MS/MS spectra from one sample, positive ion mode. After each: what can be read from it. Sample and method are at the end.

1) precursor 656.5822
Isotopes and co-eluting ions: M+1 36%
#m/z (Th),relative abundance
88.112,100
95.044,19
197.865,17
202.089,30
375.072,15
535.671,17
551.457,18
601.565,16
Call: Tentative composition C39H78NO6+. RT = 321 s Energy setting: 23.

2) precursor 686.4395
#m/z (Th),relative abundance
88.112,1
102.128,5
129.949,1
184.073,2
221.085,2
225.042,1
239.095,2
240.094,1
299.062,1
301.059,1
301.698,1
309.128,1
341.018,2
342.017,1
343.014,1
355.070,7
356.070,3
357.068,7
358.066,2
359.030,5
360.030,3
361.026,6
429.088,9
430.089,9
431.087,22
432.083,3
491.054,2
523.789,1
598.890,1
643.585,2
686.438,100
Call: Formula: undetermined. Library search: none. The spectrum may be mixed. RT = 322 s Energy setting: 23.

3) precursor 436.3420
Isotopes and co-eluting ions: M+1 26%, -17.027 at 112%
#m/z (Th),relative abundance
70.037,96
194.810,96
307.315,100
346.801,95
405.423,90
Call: Tentative composition C26H46NO4+. RT = 324 s Energy setting: 23.

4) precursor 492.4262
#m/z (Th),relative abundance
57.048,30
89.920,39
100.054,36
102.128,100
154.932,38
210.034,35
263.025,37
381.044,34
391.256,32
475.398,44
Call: Tentative composition C27H58NO6+. This ion alone may not settle the call. The spectrum may be mixed. RT = 329 s Energy setting: 23.

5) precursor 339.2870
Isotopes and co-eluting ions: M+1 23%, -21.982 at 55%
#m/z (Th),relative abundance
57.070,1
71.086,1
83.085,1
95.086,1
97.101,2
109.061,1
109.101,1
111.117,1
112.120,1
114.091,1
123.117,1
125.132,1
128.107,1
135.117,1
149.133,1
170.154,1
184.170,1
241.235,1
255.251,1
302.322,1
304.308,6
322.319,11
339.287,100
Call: Formula: undetermined. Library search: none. RT = 332 s Energy setting: 23.

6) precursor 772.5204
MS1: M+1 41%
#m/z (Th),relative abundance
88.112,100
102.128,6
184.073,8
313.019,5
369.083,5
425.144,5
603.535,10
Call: Formula: undetermined. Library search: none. RT = 340 s Energy setting: 23.

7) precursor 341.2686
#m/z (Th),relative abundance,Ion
57.033,17,C3H5O+
57.070,78,C4H9+
71.086,66,C5H11+
81.070,32,C6H9+
83.086,27,C6H11+
85.101,42,C6H13+
95.086,41,C7H11+
97.101,36,C7H13+
99.080,27,C6H11O+
109.101,34,C8H13+
111.117,14,C8H15+
123.117,23,C9H15+
127.112,20,C8H15O+
267.269,34,C18H35O+ (C2H2O3 lost)
285.279,62,C18H37O2+ (C2O2 lost)
341.269,100,C20H37O4+ (precursor)
Call: Composition C20H37O4+; not identified further. This scan alone may not settle the call. (p = 0.96) The spectrum may be mixed. RT = 342 s Energy setting: 23.

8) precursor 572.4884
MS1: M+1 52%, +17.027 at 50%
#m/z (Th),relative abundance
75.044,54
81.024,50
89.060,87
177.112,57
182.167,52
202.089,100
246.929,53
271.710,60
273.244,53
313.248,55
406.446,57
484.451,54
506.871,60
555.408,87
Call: Tentative composition C33H66NO6+. This scan alone may not settle the call. Some main peaks are unassigned, so the spectrum may be mixed. RT = 343 s Energy setting: 23.

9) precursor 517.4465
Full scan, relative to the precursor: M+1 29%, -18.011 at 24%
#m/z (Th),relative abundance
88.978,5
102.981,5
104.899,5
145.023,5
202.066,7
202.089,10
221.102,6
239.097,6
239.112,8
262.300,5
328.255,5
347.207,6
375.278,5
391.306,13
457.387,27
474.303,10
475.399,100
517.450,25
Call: Neutral losses: C3H6 to 475.399. Formula candidates: C30H61O6+ 0.39. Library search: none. RT = 346 s Energy setting: 23.

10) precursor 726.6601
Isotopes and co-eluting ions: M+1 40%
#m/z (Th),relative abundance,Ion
85.101,7,C6H13+
102.128,100,
184.073,18,C9H12O4+•
184.157,5,
190.087,6,C11H12NO2+
499.604,6,
581.107,6,
636.530,6,
646.212,5,
726.658,14,C44H88NO6+ (precursor)
Call: Tentative composition C44H88NO6+. (p = 0.65). RT = 350 s Energy setting: 23.

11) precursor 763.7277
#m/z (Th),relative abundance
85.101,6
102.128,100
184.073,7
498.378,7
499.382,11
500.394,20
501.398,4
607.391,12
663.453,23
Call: Formula: undetermined. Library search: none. The spectrum may be mixed. RT = 350 s Energy setting: 23.

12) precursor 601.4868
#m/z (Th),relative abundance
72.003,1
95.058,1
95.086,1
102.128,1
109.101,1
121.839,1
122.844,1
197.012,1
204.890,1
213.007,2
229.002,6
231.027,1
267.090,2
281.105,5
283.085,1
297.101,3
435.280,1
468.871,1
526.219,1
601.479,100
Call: Formula: undetermined. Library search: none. The spectrum may be mixed. RT = 352 s Energy setting: 23.

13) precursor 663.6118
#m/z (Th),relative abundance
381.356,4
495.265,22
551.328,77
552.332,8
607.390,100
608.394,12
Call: Composition C42H80NO4+; not identified further. The selected precursor is its M+1 isotope peak. The spectrum may be mixed. RT = 355 s Energy setting: 23.

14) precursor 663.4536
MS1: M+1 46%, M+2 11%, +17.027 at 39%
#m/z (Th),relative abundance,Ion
380.352,5,
495.266,23,C30H40O4P+
551.328,81,C34H48O4P+
607.391,100,C38H56O4P+ (C4H8 lost)
663.453,41,C42H64O4P+ (precursor)
Call: [M+H]+ of C42H63O4P, probably Tris(2,4-di-tert-butylphenyl)phosphate, CC(C)(C)c1ccc(OP(=O)(Oc2ccc(C(C)(C)C)cc2C(C)(C)C)Oc2ccc(C(C)(C)C)cc2C(C)(C)C)c(C(C)(C)C)c1. Likely class: Organic phosphoric acids and derivatives. (p = 0.78). RT = 357 s Energy setting: 23.
Structure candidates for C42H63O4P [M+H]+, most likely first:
  Tris(2,4-di-tert-butylphenyl)phosphate, CC(C)(C)c1ccc(OP(=O)(Oc2ccc(C(C)(C)C)cc2C(C)(C)C)Oc2ccc(C(C)(C)C)cc2C(C)(C)C)c(C(C)(C)C)c1, p=78%
  other, p=22%

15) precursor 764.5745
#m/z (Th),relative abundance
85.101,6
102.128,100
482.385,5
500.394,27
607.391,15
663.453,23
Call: Formula: undetermined. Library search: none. The spectrum may be mixed. RT = 361 s Energy setting: 23.

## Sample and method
Source: Homo sapiens
Instrument: Thermo Orbitrap Exploris 240
Preparation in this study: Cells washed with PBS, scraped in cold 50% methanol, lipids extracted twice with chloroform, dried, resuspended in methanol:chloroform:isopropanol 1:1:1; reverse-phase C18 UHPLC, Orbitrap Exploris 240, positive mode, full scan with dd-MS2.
Time: 72 hours post infection
Treatment: HCMV infection (TB40/E-GFP)
Material: cultured fibroblast cells
Strain: HFF-hTERT fibroblasts
Data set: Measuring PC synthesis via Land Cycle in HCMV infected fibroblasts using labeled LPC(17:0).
